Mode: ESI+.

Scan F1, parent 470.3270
strong (>30%): 81.0700 [C6H9+] 83.0856 [C6H11+] 95.0854 [C7H11+] 109.1011 [C8H13+] 133.1010 147.0803 [C10H11O+] 199.1114 [C14H15O+] 269.2262 [C20H29+] 351.2684 [C25H35O+] 392.2944 [C27H38NO+ (loss of C2H6O3)]
Tentative composition C29H44NO4+. Observed at 7.3 min.

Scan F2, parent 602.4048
strong (>30%): 602.4051 [precursor]
medium (5-30%): 95.0857 [C7H11+] 109.1013 [C8H13+] 114.0551 [C5H8NO2+] 133.1013 147.1169 [C11H15+] 482.3627 [C31H48NO3+] 542.3874
weak (<5%): 262.1440 [C15H20NO3+] 351.3056 [C26H39+]
Likely formula C35H55NO7 ([M+H]+, ion C35H56NO7+). Observed at 7.5 min.

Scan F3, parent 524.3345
strong (>30%): 104.1069 [C5H14NO+] 184.0732 [C5H15NO4P+] 524.3335 [precursor]
medium (5-30%): 86.0964 [C5H12N+] 437.3031 [C22H46O6P+ (loss of C3H5NO2)] 464.3126 [C23H47NO6P+ (loss of C2H4O2)] 497.3228 [C24H50O8P+ (loss of HCN)]
weak (<5%): 89.0596 [C4H9O2+] 124.9996 [C2H6O4P+] 133.0855
Likely formula C25H50NO8P ([M+H]+, ion C25H51NO8P+). Likely class: Glycerophospholipids. Observed at 7.0 min.

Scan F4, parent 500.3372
strong (>30%): 95.0854 [C7H11+] 109.1011 [C8H13+] 152.0704 [C8H10NO2+] 232.0966 [C13H14NO3+] 376.2622 392.2954 [C27H38NO+] 408.2897 [C27H38NO2+ (loss of C3H8O3)] 440.3212 450.2996 [C29H40NO3+ (loss of CH6O2)] 468.3112 [C29H42NO4+ (loss of CH4O)]
Likely formula C30H45NO5 ([M+H]+, ion C30H46NO5+). Observed at 7.2 min.

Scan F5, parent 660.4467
strong (>30%): 95.0855 [C7H11+] 147.1167 [C11H15+] 482.3636 [C31H48NO3+] 660.4460 [precursor]
medium (5-30%): 109.1013 [C8H13+] 114.0548 [C5H8NO2+] 132.0657 [C5H10NO3+] 133.1012 262.1430 [C15H20NO3+] 288.0901
Likely formula C38H61NO8 ([M+H]+, ion C38H62NO8+). Observed at 7.4 min.

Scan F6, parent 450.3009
strong (>30%): 105.0698 [C8H9+] 135.0803 [C9H11O+] 270.1854 [C18H24NO+]
medium (5-30%): 95.0855 [C7H11+] 149.0959 [C10H13O+] 163.1116 [C11H15O+] 200.1068 [C13H14NO+] 414.2633 432.2823 450.2964 [precursor]
Tentative composition C29H40NO3+. Another ion of the same compound would help confirm this. Observed at 7.0 min.

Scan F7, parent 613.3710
strong (>30%): 391.2974 [C26H40NaO+] 451.3185 [C28H44NaO3+] 495.3074 [C29H44NaO5+] 613.3706 [precursor]
medium (5-30%): 95.0855 [C7H11+] 105.0699 [C8H9+] 109.1010 [C8H13+] 141.0524 [C5H10NaO3+] 205.1960 [C15H25+] 435.2880 [C27H40NaO3+]
[M+Na]+ of C34H54O8; a weak lead is CCC(O)CC(=O)OC1CC2C3(C)CCC4C(C)(CC)CCCC4(C)C3CC(OC(C)=O)C2(C)C(C(=O)O)C1C(C)=O or something close to it. Observed at 7.8 min.

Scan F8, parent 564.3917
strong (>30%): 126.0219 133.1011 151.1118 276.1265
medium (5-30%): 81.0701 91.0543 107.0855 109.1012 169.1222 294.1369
Fragments with one fitting formula: 169.1222 C10H17O2+, 151.1118 C10H15O+, 109.1012 C8H13+, 107.0855 C8H11+, 91.0543 C7H7+, 81.0701 C6H9+. Formula candidates: C29H58NO7S+, score 0.17. Observed at 7.8 min.

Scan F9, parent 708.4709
strong (>30%): 126.0219 [C2H8NO3S+] 308.1161 [C12H22NO6S+]
medium (5-30%): 55.0547 [C4H7+] 83.0492 [C5H7O+] 101.0597 [C5H9O2+] 165.0910 [C10H13O2+] 183.1015 [C10H15O3+] 208.0637 [C7H14NO4S+] 290.1056 [C12H20NO5S+] 326.1266 [C12H24NO7S+]
Tentative composition C36H70NO10S+. Observed at 7.6 min.

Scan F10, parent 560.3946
strong (>30%): 95.0855 [C7H11+] 177.1636 [C13H21+] 186.1124 [C9H16NO3+] 500.3727 [C31H50NO4+ (loss of C2H4O2)] 560.3942 [precursor]
medium (5-30%): 82.0652 [C5H8N+] 109.1012 [C8H13+] 146.0810 [C6H12NO3+] 297.2577 [C22H33+] 315.2683 [C22H35O+]
Likely formula C33H53NO6 ([M+H]+, ion C33H54NO6+). Observed at 7.6 min.

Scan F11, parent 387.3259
strong (>30%): 81.0701 [C6H9+] 95.0855 [C7H11+] 109.1012 [C8H13+] 121.1012 123.1168 177.1636 [C13H21+] 205.1950 [C15H25+] 327.2684 [C23H35O+ (loss of C3H8O)] 369.3163 387.3255 [precursor]
Composition C26H43O2+; not identified further. Observed at 7.7 min.

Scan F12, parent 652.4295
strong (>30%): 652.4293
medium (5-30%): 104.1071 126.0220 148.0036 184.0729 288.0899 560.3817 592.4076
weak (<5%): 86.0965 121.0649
Precursor loses C2H4O2 to 592.4076. Fragments with one fitting formula: 121.0649 C8H9O+, 104.1071 C5H14NO+, 86.0965 C5H12N+. Observed at 7.5 min.

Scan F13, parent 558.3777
strong (>30%): 558.3784 [precursor]
medium (5-30%): 81.0701 [C6H9+] 89.0596 95.0855 [C7H11+] 109.1012 [C8H13+] 133.1009 205.1949 [C15H25+] 297.2577 [C22H33+] 480.3470 [C31H46NO3+ (loss of C2H6O3)] 540.3705
Tentative composition C33H52NO6+. Another ion of the same compound would help confirm this. Observed at 7.0 min.

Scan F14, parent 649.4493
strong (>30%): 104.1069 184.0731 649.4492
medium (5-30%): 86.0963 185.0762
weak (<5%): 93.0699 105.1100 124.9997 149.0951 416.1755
Fragments with one fitting formula: 104.1069 C5H14NO+, 93.0699 C7H9+, 86.0963 C5H12N+. Observed at 7.1 min.

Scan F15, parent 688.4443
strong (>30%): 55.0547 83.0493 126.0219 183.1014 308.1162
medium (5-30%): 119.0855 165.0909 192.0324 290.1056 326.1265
Formula candidates: C36H66NO9S+, score 0.70. If C36H66NO9S+: assigned ions: 326.1265 C12H24NO7S+, 308.1162 C12H22NO6S+, 290.1056 C12H20NO5S+, 192.0324 C6H10NO4S+, 183.1014 C10H15O3+, 165.0909 C10H13O2+, 126.0219 C2H8NO3S+, 119.0855 C9H11+, 83.0493 C5H7O+, 55.0547 C4H7+. Observed at 7.2 min.

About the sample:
Source given for the study: environmental samples
Acquired on: Q Exactive
Method: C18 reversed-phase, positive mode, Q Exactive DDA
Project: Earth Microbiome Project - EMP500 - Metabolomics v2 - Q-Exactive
